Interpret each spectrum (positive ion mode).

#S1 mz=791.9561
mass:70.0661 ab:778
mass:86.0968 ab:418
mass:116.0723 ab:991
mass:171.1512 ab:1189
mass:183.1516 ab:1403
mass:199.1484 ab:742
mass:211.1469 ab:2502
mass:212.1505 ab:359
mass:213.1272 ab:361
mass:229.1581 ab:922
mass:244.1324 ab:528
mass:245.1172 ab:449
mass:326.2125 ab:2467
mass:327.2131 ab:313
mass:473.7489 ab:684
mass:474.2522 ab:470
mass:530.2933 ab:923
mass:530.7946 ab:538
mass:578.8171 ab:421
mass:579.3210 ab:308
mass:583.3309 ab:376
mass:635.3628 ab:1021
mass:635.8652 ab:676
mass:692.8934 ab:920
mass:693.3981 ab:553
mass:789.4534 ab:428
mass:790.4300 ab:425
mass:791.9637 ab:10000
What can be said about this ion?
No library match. No formula scored well. By mass alone: 86.0968 C5H12N+. Retention time: 6.9 min.

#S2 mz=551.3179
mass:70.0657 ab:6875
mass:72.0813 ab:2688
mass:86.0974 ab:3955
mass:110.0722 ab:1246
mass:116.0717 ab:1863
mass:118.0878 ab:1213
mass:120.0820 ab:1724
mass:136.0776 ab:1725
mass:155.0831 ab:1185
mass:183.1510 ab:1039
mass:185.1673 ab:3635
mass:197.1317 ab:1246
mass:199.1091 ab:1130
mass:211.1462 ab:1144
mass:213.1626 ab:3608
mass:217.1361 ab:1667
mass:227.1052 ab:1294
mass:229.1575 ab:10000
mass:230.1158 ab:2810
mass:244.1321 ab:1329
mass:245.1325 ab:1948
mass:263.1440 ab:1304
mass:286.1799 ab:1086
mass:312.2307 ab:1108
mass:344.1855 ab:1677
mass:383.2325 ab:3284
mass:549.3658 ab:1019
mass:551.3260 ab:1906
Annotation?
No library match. No formula scored well. By mass alone: 72.0813 C4H10N+, 70.0657 C4H8N+. Retention time: 7.0 min.

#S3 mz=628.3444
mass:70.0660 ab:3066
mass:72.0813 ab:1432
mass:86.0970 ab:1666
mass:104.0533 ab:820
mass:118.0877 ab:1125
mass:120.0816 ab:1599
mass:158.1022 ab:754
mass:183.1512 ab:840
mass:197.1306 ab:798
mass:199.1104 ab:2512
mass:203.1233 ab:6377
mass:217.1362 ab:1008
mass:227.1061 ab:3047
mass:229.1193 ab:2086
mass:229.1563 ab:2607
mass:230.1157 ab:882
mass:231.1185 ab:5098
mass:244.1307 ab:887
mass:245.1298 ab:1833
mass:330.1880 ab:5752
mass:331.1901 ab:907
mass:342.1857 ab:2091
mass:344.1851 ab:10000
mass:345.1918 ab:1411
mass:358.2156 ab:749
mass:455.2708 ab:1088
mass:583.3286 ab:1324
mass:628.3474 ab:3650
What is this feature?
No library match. No formula scored well. By mass alone: 86.0970 C5H12N+, 72.0813 C4H10N+. Retention time: 7.1 min.

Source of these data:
Sample origin: Burkholderia
Instrument: impact
Medium: LB
Extract: solid-phase extraction
Strain: Burkholderia cenocepacia J2315
Genotype: hmgA variant
Dataset: Burkholderia trimethoprim LB
Keywords: Burkholderia, Trimethoprim
Repository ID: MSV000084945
